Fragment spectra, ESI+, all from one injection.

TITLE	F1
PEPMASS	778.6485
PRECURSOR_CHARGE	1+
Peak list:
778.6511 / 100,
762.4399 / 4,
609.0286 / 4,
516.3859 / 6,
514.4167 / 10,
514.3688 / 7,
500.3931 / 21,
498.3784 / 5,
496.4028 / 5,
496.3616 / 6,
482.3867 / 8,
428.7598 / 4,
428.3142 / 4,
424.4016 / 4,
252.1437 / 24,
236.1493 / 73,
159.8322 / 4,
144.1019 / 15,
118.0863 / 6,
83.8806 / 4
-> Small ions: 144.1019 C7H14NO2+, 118.0863 C5H12NO2+. Eluted at 10.0 min.

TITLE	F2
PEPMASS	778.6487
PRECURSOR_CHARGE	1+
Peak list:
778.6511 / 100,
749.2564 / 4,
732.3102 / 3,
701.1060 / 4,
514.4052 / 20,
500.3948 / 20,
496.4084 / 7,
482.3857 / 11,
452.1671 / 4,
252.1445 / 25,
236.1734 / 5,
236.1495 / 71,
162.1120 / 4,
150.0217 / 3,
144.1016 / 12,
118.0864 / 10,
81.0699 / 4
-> Small ions: 144.1016 C7H14NO2+, 118.0864 C5H12NO2+, 81.0699 C6H9+. Eluted at 10.0 min.

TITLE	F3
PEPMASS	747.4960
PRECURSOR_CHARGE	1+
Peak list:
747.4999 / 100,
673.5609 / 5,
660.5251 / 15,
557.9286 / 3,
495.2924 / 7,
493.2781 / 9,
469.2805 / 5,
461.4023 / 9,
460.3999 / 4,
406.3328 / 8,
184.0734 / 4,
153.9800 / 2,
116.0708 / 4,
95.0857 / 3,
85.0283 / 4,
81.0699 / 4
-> Small ions: 116.0708 C5H10NO2+, 95.0857 C7H11+, 85.0283 C4H5O2+, 81.0699 C6H9+. Eluted at 10.1 min.

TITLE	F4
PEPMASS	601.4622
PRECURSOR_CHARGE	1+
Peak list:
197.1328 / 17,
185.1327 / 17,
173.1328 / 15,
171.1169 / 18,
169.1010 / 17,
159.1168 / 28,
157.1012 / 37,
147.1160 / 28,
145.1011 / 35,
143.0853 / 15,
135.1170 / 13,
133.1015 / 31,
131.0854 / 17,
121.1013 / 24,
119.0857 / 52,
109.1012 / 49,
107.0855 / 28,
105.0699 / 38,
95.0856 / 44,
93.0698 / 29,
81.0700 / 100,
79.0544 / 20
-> Tentative formulas, best first: C41H61O3+ (95% of fragment height). Top candidate: [M+H]+ of C41H60O3. Under C41H61O3+: fragments: 197.1328 C15H17+, 185.1327 C14H17+, 173.1328 C13H17+, 171.1169 C13H15+, 169.1010 C13H13+, 159.1168 C12H15+, 157.1012 C12H13+, 147.1160 C11H15+, 145.1011 C11H13+, 143.0853 C11H11+, 135.1170 C10H15+, 133.1015 C10H13+, 131.0854 C10H11+, 121.1013 C9H13+, 119.0857 C9H11+, 109.1012 C8H13+, 107.0855 C8H11+, 105.0699 C8H9+, 95.0856 C7H11+, 93.0698 C7H9+, 81.0700 C6H9+, 79.0544 C6H7+. Eluted at 10.1 min.

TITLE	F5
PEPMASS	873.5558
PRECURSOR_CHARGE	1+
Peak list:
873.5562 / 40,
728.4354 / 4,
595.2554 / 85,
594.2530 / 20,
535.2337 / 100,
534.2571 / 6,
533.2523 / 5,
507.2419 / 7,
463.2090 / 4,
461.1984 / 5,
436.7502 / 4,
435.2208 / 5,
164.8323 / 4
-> Ion C54H73N4O6+, likely [M+H]+ of C54H72N4O6; structure open. Eluted at 10.2 min.
Peak formulas, by exact mass: 873.5562 C54H73N4O6+ (precursor) | 595.2554 C34H35N4O6+ | 535.2337 C32H31N4O4+
Structure candidates for C54H72N4O6 [M+H]+, most likely first: CCC1=C(C)c2cc3[nH]c(cc4nc(c5c6[nH]c(cc1n2)c(C)c6C(=O)C5C(=O)OC)C(CCC(=O)OCC=C(C)CCCC(C)CCCC(C)CCCC(C)C)C4C)c(C)c3C=O (0.30) | C=CC1=C(C)C2=NC1=CC1=NC(=CC3=C(C)C4=C(O)C(O)(C(=O)OC)C(=C5NC(=C2)CC5CCC(=O)OCC=C(C)CCCC(C)CCCC(C)CCCC(C)C)C4=N3)C(CC)=C1C (0.05) | something else (0.65)

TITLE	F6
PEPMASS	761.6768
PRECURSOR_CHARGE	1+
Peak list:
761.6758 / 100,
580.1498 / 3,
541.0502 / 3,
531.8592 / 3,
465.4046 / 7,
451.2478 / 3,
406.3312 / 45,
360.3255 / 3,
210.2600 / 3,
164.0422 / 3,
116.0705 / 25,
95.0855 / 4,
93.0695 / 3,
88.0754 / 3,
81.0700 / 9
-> Small ions: 116.0705 C5H10NO2+, 95.0855 C7H11+, 93.0695 C7H9+, 88.0754 C4H10NO+, 81.0700 C6H9+. Eluted at 10.4 min.

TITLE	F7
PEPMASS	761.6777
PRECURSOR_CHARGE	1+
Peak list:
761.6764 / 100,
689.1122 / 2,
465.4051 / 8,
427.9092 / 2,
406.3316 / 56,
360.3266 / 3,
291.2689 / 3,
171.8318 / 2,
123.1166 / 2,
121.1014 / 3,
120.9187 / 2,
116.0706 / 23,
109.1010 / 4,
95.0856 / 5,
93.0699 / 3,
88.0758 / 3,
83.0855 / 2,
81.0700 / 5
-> Small ions: 116.0706 C5H10NO2+, 109.1010 C8H13+, 95.0856 C7H11+, 88.0758 C4H10NO+, 81.0700 C6H9+. Eluted at 10.4 min.

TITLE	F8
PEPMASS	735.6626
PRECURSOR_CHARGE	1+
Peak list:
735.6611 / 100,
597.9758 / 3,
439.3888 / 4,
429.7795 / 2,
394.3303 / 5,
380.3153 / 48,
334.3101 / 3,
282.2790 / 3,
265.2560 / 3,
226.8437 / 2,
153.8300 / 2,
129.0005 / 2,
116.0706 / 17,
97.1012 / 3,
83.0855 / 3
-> Small ions: 116.0706 C5H10NO2+, 97.1012 C7H13+, 83.0855 C6H11+. Tentative formulas, best first: C45H87N2O5+ (71% of fragment height). Eluted at 10.4 min.

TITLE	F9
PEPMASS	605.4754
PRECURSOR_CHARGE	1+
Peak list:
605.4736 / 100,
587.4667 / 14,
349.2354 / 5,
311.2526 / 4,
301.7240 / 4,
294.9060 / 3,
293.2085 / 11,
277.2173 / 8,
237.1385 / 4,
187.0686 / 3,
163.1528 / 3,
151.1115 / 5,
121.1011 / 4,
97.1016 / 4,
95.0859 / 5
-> Tentative composition C35H66NaO6+. Eluted at 10.5 min.
Peak formulas, by exact mass: 605.4736 C35H66NaO6+ (precursor) | 587.4667 C35H64NaO5+ (loss of H2O) | 349.2354 C19H34NaO4+ | 293.2085 C16H30NaO3+ | 277.2173 C18H29O2+ | 151.1115 C10H15O+ | 121.1011 C9H13+ | 97.1016 C7H13+ | 95.0859 C7H11+

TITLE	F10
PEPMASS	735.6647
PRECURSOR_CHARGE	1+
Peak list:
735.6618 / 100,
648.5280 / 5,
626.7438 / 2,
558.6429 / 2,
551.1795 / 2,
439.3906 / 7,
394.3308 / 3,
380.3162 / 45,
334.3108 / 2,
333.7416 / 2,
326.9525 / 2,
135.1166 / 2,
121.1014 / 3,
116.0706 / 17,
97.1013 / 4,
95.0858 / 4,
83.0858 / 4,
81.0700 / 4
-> Small ions: 135.1166 C10H15+, 121.1014 C9H13+, 116.0706 C5H10NO2+, 97.1013 C7H13+, 95.0858 C7H11+, 83.0858 C6H11+, 81.0700 C6H9+. Eluted at 10.5 min.

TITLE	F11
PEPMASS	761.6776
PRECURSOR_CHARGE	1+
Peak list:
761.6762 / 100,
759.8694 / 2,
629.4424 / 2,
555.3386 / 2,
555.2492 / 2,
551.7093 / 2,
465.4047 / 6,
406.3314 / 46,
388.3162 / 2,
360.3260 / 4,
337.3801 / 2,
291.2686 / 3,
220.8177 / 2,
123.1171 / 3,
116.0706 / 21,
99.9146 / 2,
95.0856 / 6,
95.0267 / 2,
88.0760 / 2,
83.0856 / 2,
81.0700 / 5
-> Small ions: 123.1171 C9H15+, 116.0706 C5H10NO2+, 95.0856 C7H11+, 81.0700 C6H9+. Eluted at 10.5 min.

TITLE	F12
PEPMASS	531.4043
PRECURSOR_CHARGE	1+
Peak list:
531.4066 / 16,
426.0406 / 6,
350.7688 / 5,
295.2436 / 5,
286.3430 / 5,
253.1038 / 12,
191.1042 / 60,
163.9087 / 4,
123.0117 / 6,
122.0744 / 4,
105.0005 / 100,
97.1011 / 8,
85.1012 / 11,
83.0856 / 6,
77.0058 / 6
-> Small ions: 97.1011 C7H13+, 85.1012 C6H13+, 83.0856 C6H11+. Eluted at 10.5 min.

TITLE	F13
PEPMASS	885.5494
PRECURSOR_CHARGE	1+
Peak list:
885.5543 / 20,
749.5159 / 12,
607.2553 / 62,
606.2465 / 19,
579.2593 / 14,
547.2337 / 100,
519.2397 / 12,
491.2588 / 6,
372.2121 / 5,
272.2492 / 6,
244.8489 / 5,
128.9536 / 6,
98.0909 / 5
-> Tentatively Pheophytin-b, C=Cc1c(C)c2cc3nc(c4c5[nH]c(cc6nc(cc1[nH]2)C(C=O)=C6CC)c(C)c5C(=O)C4C(=O)OC)C(CCC(=O)OCC=C(C)CCCC(C)CCCC(C)CCCC(C)C)C3C or a related isomer (C55H72N4O6, [M+H]+). Eluted at 10.5 min.
Peak formulas, by exact mass: 885.5543 C55H73N4O6+ (precursor) | 607.2553 C35H35N4O6+ | 606.2465 C35H34N4O6+• | 579.2593 C34H35N4O5+ | 547.2337 C33H31N4O4+ | 519.2397 C32H31N4O3+ | 491.2588 C34H35O3+ | 372.2121 C17H30N3O6+
Structure candidates for C55H72N4O6 [M+H]+, most likely first: Pheophytin-b, C=Cc1c(C)c2cc3nc(c4c5[nH]c(cc6nc(cc1[nH]2)C(C=O)=C6CC)c(C)c5C(=O)C4C(=O)OC)C(CCC(=O)OCC=C(C)CCCC(C)CCCC(C)CCCC(C)C)C3C (0.64) | something else (0.36)

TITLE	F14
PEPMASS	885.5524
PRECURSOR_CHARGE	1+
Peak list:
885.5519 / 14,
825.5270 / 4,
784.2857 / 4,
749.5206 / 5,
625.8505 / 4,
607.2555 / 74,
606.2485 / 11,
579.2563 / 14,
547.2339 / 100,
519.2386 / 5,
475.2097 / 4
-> Tentatively Pheophytin-b, C=Cc1c(C)c2cc3nc(c4c5[nH]c(cc6nc(cc1[nH]2)C(C=O)=C6CC)c(C)c5C(=O)C4C(=O)OC)C(CCC(=O)OCC=C(C)CCCC(C)CCCC(C)CCCC(C)C)C3C or a related isomer (C55H72N4O6, [M+H]+). Eluted at 10.6 min.
Peak formulas, by exact mass: 885.5519 C55H73N4O6+ (precursor) | 607.2555 C35H35N4O6+ | 606.2485 C35H34N4O6+• | 547.2339 C33H31N4O4+ | 519.2386 C32H31N4O3+
Structure candidates for C55H72N4O6 [M+H]+, most likely first: Pheophytin-b, C=Cc1c(C)c2cc3nc(c4c5[nH]c(cc6nc(cc1[nH]2)C(C=O)=C6CC)c(C)c5C(=O)C4C(=O)OC)C(CCC(=O)OCC=C(C)CCCC(C)CCCC(C)CCCC(C)C)C3C (0.66) | something else (0.34)

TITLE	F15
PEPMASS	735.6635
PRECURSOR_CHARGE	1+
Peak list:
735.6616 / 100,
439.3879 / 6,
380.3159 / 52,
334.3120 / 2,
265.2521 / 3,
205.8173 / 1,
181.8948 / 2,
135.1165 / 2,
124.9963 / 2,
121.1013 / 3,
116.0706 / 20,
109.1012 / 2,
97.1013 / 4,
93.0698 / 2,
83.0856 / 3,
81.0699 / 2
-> Small ions: 121.1013 C9H13+, 116.0706 C5H10NO2+, 97.1013 C7H13+, 83.0856 C6H11+. Tentative formulas, best first: C45H87N2O5+ (84% of fragment height). Eluted at 10.6 min.

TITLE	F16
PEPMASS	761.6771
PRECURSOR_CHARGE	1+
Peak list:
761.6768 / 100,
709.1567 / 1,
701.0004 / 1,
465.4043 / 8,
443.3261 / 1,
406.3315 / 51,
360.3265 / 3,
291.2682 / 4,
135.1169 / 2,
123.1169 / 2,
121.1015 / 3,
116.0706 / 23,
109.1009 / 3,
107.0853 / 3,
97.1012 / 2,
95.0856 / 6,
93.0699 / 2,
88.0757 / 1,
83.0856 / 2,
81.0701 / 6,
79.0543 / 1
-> Small ions: 121.1015 C9H13+, 116.0706 C5H10NO2+, 109.1009 C8H13+, 107.0853 C8H11+, 95.0856 C7H11+, 81.0701 C6H9+. Eluted at 10.6 min.

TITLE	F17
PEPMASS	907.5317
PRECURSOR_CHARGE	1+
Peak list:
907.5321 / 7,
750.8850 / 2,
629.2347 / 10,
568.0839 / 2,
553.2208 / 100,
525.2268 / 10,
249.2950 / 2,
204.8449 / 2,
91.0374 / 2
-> Tentative composition C55H72N4NaO6+. Eluted at 10.7 min.
Peak formulas, by exact mass: 907.5321 C55H72N4NaO6+ (precursor) | 629.2347 C35H34N4NaO6+ | 553.2208 C33H30N4NaO3+
Structure candidates for C55H72N4O6 [M+Na]+, most likely first: Pheophytin-b, C=Cc1c(C)c2cc3nc(c4c5[nH]c(cc6nc(cc1[nH]2)C(C=O)=C6CC)c(C)c5C(=O)C4C(=O)OC)C(CCC(=O)OCC=C(C)CCCC(C)CCCC(C)CCCC(C)C)C3C (0.30) | something else (0.70)

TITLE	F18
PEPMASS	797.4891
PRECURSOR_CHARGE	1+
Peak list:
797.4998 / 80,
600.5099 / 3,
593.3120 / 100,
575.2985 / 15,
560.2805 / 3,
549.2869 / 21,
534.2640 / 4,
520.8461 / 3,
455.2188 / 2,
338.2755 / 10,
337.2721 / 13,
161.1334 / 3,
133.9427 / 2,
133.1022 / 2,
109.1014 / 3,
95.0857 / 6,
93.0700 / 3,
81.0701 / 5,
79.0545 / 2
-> Small ions: 95.0857 C7H11+, 81.0701 C6H9+. Eluted at 10.7 min.

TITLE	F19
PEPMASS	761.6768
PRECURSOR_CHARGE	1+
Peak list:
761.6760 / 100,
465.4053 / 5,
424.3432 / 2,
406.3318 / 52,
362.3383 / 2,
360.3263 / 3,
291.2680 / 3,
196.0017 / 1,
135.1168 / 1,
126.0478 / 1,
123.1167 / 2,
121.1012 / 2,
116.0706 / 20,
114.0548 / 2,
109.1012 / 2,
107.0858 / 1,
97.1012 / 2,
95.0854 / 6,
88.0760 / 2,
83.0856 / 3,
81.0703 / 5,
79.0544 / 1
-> Small ions: 116.0706 C5H10NO2+, 95.0854 C7H11+, 83.0856 C6H11+, 81.0703 C6H9+. Eluted at 10.7 min.

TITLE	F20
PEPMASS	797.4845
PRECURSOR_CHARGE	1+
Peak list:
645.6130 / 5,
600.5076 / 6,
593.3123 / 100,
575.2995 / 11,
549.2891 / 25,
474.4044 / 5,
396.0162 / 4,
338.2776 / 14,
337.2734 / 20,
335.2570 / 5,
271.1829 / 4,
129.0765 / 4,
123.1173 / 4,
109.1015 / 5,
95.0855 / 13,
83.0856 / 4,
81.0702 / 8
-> Small ions: 109.1015 C8H13+, 95.0855 C7H11+, 81.0702 C6H9+. Eluted at 10.7 min.

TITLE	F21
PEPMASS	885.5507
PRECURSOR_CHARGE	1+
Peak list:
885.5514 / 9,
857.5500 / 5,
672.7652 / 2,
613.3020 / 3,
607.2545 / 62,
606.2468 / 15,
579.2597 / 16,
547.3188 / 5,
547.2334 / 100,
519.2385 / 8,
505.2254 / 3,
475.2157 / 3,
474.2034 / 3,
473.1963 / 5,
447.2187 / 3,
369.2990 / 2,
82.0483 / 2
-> Tentatively Pheophytin-b, C=Cc1c(C)c2cc3nc(c4c5[nH]c(cc6nc(cc1[nH]2)C(C=O)=C6CC)c(C)c5C(=O)C4C(=O)OC)C(CCC(=O)OCC=C(C)CCCC(C)CCCC(C)CCCC(C)C)C3C or a related isomer (C55H72N4O6, [M+H]+). Likely class: Tetrapyrroles and derivatives. Eluted at 10.7 min.
Peak formulas, by exact mass: 885.5514 C55H73N4O6+ (precursor) | 607.2545 C35H35N4O6+ | 606.2468 C35H34N4O6+• | 579.2597 C34H35N4O5+ | 547.2334 C33H31N4O4+ | 519.2385 C32H31N4O3+
Structure candidates for C55H72N4O6 [M+H]+, most likely first: Pheophytin-b, C=Cc1c(C)c2cc3nc(c4c5[nH]c(cc6nc(cc1[nH]2)C(C=O)=C6CC)c(C)c5C(=O)C4C(=O)OC)C(CCC(=O)OCC=C(C)CCCC(C)CCCC(C)CCCC(C)C)C3C (0.66) | something else (0.34)

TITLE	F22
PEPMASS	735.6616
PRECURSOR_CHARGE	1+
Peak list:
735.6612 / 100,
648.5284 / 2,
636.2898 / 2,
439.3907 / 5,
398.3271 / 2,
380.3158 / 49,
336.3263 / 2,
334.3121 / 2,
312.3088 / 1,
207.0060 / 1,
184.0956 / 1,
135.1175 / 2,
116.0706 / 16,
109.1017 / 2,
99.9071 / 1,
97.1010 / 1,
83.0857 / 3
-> Tentative formulas, best first: C45H87N2O5+ (67% of fragment height). Under C45H87N2O5+: main product ions: 439.3907 C26H51N2O3+, 380.3158 C23H42NO3+, 135.1175 C10H15+, 116.0706 C5H10NO2+, 83.0857 C6H11+. Eluted at 10.8 min.

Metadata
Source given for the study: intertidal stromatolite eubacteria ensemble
Instrument: Q Exactive
Preparation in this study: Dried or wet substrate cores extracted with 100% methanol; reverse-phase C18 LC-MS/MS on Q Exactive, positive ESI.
Extract: methanol (100%)
Setting: Lower of pool
Method: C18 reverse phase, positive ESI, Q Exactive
Core depth: top
Time: day 2
Material: stromatolite substrate core
Project: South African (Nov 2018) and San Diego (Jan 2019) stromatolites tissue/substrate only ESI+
